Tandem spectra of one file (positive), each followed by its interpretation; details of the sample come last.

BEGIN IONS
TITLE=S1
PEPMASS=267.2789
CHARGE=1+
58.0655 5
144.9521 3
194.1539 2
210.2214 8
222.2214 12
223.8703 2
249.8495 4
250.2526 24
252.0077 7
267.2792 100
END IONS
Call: Ion C17H35N2+, likely [M+H]+ of C17H34N2; structure open. RT = 3.0 min.
Possible structures for C17H34N2 [M+H]+ (probability): NCCCN1CCCCC=CCCCCCCCC1 (in silico), p=14%; CCCCCC=CCC=CCCCCNCCCN (in silico), p=4%; not listed, p=82%
Peak formulas, by exact mass: 267.2792 precursor; 250.2526 C17H32N+ loss of NH3; 222.2214 C15H28N+ loss of C2H7N; 210.2214 C14H28N+ loss of C3H7N; 58.0655 C3H8N+

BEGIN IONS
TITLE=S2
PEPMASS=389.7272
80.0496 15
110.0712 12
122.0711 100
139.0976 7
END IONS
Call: Fragments with one fitting formula: 139.0976 C6H11N4+, 122.0711 C6H8N3+, 110.0712 C5H8N3+, 80.0496 C5H6N+. RT = 3.1 min

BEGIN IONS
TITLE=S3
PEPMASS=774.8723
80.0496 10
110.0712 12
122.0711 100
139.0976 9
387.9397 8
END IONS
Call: Fragments with one fitting formula: 139.0976 C6H11N4+, 122.0711 C6H8N3+, 110.0712 C5H8N3+, 80.0496 C5H6N+. RT = 3.1 min

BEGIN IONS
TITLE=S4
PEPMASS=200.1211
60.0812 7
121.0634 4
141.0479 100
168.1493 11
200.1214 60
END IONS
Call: Losses from the precursor: C3H9N to 141.0479. Fragments with one fitting formula: 168.1493 C9H18N3+, 60.0812 C3H10N+. Candidate ion formulas, none certain: C9H18N3S+, score 0.31. RT = 3.1 min

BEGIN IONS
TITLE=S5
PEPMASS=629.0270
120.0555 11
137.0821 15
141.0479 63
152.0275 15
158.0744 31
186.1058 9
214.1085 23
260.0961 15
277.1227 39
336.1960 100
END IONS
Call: Fragments with one fitting formula: 137.0821 C6H9N4+, 120.0555 C6H6N3+. RT = 3.1 min

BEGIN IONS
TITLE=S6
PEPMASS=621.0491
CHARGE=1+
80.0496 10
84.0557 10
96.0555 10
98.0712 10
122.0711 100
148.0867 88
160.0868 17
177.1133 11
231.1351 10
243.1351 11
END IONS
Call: Ion C22H25Br2N10O2+, likely [M+H]+ of C22H24Br2N10O2; structure open. What was isolated is the M+2 isotope of that ion. RT = 3.1 min

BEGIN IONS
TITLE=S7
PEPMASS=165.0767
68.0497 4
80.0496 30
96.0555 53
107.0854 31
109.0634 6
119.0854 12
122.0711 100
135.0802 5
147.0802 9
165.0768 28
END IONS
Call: Ion C7H9N4O+, likely [M+H]+ of C7H8N4O; structure open. RT = 3.1 min.
Peak formulas, by exact mass: 165.0768 precursor; 122.0711 C6H8N3+ loss of HNCO; 96.0555 C4H6N3+ loss of C3H3NO; 80.0496 C5H6N+ loss of C2H3N3O; 68.0497 C4H6N+ loss of C3H3N3O

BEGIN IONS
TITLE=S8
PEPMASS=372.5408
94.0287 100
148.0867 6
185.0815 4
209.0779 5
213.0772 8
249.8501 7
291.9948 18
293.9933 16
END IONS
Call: Fragments with one fitting formula: 148.0867 C8H10N3+, 94.0287 C5H4NO+. RT = 3.1 min

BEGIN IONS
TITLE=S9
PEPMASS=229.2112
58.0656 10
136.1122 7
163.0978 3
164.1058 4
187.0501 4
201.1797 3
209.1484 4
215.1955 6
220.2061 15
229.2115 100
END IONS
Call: Losses from the precursor: C2H4 to 201.1797. RT = 3.1 min

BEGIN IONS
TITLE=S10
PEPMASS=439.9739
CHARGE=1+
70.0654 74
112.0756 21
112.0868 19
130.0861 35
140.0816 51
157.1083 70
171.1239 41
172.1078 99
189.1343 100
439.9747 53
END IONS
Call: Fragments with one fitting formula: 172.1078 C7H14N3O2+, 171.1239 C7H15N4O+, 157.1083 C6H13N4O+, 140.0816 C6H10N3O+, 130.0861 C6H12NO2+, 112.0868 C5H10N3+, 112.0756 C6H10NO+, 70.0654 C4H8N+. Possible markers: 70.0654 (proline immonium). RT = 3.1 min

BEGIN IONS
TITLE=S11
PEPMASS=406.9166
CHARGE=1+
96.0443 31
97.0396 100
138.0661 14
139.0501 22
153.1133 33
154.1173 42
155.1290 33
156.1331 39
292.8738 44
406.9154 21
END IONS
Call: Fragments with one fitting formula: 155.1290 C7H15N4+, 153.1133 C7H13N4+, 139.0501 C6H7N2O2+, 138.0661 C6H8N3O+, 97.0396 C4H5N2O+, 96.0443 C5H6NO+. RT = 3.1 min

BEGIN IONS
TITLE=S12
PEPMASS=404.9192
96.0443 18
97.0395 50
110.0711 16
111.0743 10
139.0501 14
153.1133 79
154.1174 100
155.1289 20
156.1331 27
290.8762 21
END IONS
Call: Fragments with one fitting formula: 155.1289 C7H15N4+, 153.1133 C7H13N4+, 139.0501 C6H7N2O2+, 110.0711 C5H8N3+, 97.0395 C4H5N2O+, 96.0443 C5H6NO+. Possible markers: 110.0711 (histidine immonium). RT = 3.1 min

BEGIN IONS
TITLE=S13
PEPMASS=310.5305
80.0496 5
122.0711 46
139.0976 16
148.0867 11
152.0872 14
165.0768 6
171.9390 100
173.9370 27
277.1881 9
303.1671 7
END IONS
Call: Unknown. RT = 3.2 min

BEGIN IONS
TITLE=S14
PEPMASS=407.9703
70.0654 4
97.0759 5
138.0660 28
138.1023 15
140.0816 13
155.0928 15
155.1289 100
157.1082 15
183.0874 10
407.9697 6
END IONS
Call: Fragments with one fitting formula: 157.1082 C6H13N4O+, 155.1289 C7H15N4+, 155.0928 C6H11N4O+, 140.0816 C6H10N3O+, 138.1023 C7H12N3+, 138.0660 C6H8N3O+. RT = 3.2 min

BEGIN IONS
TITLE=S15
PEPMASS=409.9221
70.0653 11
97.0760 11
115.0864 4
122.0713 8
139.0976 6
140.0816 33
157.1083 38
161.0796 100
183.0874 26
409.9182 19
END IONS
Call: [M+Na]+ of C11H11Br2N5O; best candidate, uncertain: Oroidin - CASMI2016 Category 1 - Challenge 7, Nc1nc(C=CCNC(=O)c2cc(Br)c(Br)[nH]2)c[nH]1. Another ion of the same compound would help confirm this. RT = 3.2 min.
Peak formulas, by exact mass: 409.9182 precursor; 161.0796 C6H10N4Na+; 140.0816 C6H10N3O+; 139.0976 C6H11N4+; 122.0713 C6H8N3+; 115.0864 C5H11N2O+; 97.0760 C5H9N2+; 70.0653 C4H8N+

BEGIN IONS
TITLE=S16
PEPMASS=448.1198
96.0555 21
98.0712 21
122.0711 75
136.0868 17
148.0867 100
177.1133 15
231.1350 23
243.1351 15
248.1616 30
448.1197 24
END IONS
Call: Ion C17H23BrN9O+, likely [M+H]+ of C17H22BrN9O; structure open. RT = 3.2 min.
Possible structures for C17H22BrN9O [M+H]+ (probability): NCC1C(CNC(=O)c2cc(Br)c[nH]2)C(c2cnc(N)[nH]2)C1c1cnc(N)[nH]1 (in silico), p=11%; NCC1C(c2cnc(N)[nH]2)C(CNC(=O)c2cc(Br)c[nH]2)C1c1cnc(N)[nH]1 (in silico), p=3%; not listed, p=86%
Peak formulas, by exact mass: 448.1197 precursor; 248.1616 C11H18N7+ loss of C6H5BrN2O; 243.1351 C12H15N6+; 231.1350 C11H15N6+; 148.0867 C8H10N3+; 136.0868 C7H10N3+; 122.0711 C6H8N3+; 98.0712 C4H8N3+; 96.0555 C4H6N3+

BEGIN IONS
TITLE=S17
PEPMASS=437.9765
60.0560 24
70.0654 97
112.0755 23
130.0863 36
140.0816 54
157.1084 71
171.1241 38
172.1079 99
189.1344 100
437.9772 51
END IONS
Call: Fragments with one fitting formula: 172.1079 C7H14N3O2+, 171.1241 C7H15N4O+, 157.1084 C6H13N4O+, 140.0816 C6H10N3O+, 130.0863 C6H12NO2+, 112.0755 C6H10NO+, 70.0654 C4H8N+. Possible markers: 70.0654 (proline immonium). RT = 3.2 min

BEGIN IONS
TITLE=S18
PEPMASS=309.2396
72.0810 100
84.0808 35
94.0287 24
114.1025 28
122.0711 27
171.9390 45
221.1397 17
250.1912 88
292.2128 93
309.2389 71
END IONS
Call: Best ion formula, uncertain: C15H29N6O+. RT = 3.2 min.
Peak formulas, by exact mass: 309.2389 precursor; 292.2128 C15H26N5O+ loss of NH3; 250.1912 C14H24N3O+ loss of CH5N3; 122.0711 C6H8N3+ loss of C9H21N3O; 114.1025 C5H12N3+ loss of C10H17N3O; 94.0287 C5H4NO+; 84.0808 C5H10N+; 72.0810 C4H10N+

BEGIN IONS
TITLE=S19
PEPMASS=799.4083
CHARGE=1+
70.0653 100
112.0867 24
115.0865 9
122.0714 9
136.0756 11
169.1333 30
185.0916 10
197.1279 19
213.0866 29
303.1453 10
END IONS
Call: Fragments with one fitting formula: 169.1333 C9H17N2O+, 136.0756 C8H10NO+, 122.0714 C6H8N3+, 115.0865 C5H11N2O+, 112.0867 C5H10N3+, 70.0653 C4H8N+. Possible markers: 70.0653 (proline immonium). RT = 3.2 min

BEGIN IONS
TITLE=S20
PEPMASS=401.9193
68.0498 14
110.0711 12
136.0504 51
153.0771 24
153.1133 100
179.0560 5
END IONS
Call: Best ion formula, uncertain: C11H10Br2N5O2+. RT = 3.2 min.
Peak formulas, by exact mass: 179.0560 C7H7N4O2+; 153.0771 C6H9N4O+; 136.0504 C6H6N3O+; 110.0711 C5H8N3+; 68.0498 C4H6N+

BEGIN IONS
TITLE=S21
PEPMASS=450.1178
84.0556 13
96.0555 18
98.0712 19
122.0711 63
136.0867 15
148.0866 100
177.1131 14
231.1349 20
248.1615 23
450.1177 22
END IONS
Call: Fragments with one fitting formula: 148.0866 C8H10N3+, 136.0867 C7H10N3+, 122.0711 C6H8N3+, 98.0712 C4H8N3+, 96.0555 C4H6N3+, 84.0556 C3H6N3+. Candidate ion formulas, none certain: C17H20N7O6S+, score 0.16. RT = 3.2 min

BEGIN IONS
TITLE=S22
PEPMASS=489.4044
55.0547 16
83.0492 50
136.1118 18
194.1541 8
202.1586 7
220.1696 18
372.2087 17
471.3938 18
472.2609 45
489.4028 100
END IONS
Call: Best ion formula, uncertain: C30H53N2O3+. RT = 3.2 min.
Possible structures for C30H52N2O3 [M+H]+ (probability): 2,29-diaminotriaconta-5,9,11,14,17,20-hexaene-3,8,28-triol, CC(N)C(O)CC=CCC(O)C=CC=CCC=CCC=CCC=CCCCCCCC(O)C(C)N, p=14%; not listed, p=86%
Peak formulas, by exact mass: 489.4028 precursor; 471.3938 C30H51N2O2+ loss of H2O; 220.1696 C14H22NO+; 202.1586 C14H20N+; 194.1541 C12H20NO+; 136.1118 C9H14N+; 83.0492 C5H7O+; 55.0547 C4H7+

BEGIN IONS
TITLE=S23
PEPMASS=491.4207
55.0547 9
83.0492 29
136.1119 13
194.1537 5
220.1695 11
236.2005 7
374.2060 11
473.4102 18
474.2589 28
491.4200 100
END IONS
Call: Best ion formula, uncertain: C30H55N2O3+. RT = 3.3 min.
Peak formulas, by exact mass: 491.4200 precursor; 473.4102 C30H53N2O2+ loss of H2O; 236.2005 C15H26NO+; 220.1695 C14H22NO+; 194.1537 C12H20NO+; 136.1119 C9H14N+; 83.0492 C5H7O+; 55.0547 C4H7+

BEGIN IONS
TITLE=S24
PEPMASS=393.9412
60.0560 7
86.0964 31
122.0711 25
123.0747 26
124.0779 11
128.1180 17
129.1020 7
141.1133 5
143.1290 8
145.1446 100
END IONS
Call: Fragments with one fitting formula: 145.1446 C6H17N4+, 143.1290 C6H15N4+, 141.1133 C6H13N4+, 129.1020 C6H13N2O+, 128.1180 C6H14N3+, 122.0711 C6H8N3+, 86.0964 C5H12N+. Possible markers: 86.0964 (leucine or isoleucine immonium). RT = 3.3 min

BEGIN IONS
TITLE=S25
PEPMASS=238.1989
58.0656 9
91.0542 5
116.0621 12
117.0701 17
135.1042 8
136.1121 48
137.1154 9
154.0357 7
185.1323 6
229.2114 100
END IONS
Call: No annotation. RT = 3.3 min

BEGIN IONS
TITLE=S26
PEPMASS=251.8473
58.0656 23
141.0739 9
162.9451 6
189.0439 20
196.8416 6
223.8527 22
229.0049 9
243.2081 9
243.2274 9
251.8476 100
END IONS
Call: Losses from the precursor: CO to 223.8527. RT = 3.3 min

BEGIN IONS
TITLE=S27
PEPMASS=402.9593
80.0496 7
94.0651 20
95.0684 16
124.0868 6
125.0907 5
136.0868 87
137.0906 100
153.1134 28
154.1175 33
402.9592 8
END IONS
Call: Fragments with one fitting formula: 153.1134 C7H13N4+, 136.0868 C7H10N3+, 124.0868 C6H10N3+, 94.0651 C6H8N+, 80.0496 C5H6N+. RT = 3.3 min

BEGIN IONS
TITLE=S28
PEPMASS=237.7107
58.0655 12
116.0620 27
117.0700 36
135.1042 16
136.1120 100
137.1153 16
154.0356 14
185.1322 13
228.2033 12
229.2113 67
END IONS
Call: Unknown. RT = 3.3 min

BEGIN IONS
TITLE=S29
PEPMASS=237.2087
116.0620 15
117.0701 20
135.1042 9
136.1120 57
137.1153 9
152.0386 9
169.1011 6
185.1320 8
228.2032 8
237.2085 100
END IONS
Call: Fragments with one fitting formula: 136.1120 C9H14N+. RT = 3.3 min

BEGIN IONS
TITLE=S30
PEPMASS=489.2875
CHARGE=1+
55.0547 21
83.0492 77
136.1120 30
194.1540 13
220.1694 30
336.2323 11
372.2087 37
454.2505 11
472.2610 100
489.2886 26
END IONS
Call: Losses from the precursor: NH3 to 472.2610, H2O + NH3 to 454.2505. Fragments with one fitting formula: 136.1120 C9H14N+, 83.0492 C5H7O+. Candidate ion formulas, none certain: C28H42ClN2O3+, score 0.15. RT = 3.3 min

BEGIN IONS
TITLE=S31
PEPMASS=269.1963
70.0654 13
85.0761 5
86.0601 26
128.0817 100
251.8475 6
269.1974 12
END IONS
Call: Best ion formula, uncertain: C13H25N4O2+. RT = 3.3 min.
Peak formulas, by exact mass: 269.1974 precursor; 128.0817 C5H10N3O+ loss of C8H15NO; 86.0601 C4H8NO+ loss of C9H17N3O; 85.0761 C4H9N2+ loss of C9H16N2O2; 70.0654 C4H8N+ loss of C9H17N3O2

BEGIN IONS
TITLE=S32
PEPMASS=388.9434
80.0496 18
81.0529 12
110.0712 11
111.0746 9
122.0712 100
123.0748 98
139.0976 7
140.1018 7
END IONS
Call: Fragments with one fitting formula: 139.0976 C6H11N4+, 122.0712 C6H8N3+, 110.0712 C5H8N3+, 80.0496 C5H6N+. RT = 3.4 min

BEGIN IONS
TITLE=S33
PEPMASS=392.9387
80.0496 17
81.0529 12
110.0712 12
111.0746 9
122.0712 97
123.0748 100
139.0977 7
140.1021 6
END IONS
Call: Fragments with one fitting formula: 139.0977 C6H11N4+, 122.0712 C6H8N3+, 110.0712 C5H8N3+, 80.0496 C5H6N+. RT = 3.4 min

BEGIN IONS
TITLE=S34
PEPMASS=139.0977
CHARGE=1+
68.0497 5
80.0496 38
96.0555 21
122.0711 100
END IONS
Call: Ion C6H11N4+, likely [M+H]+ of C6H10N4; structure open. RT = 3.4 min.
Peak formulas, by exact mass: 122.0711 C6H8N3+ loss of NH3; 96.0555 C4H6N3+ loss of C2H5N; 80.0496 C5H6N+ loss of CH5N3; 68.0497 C4H6N+ loss of C2H5N3

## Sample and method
Source given for the study: environmental samples
Mass spectrometer: Q Exactive
Study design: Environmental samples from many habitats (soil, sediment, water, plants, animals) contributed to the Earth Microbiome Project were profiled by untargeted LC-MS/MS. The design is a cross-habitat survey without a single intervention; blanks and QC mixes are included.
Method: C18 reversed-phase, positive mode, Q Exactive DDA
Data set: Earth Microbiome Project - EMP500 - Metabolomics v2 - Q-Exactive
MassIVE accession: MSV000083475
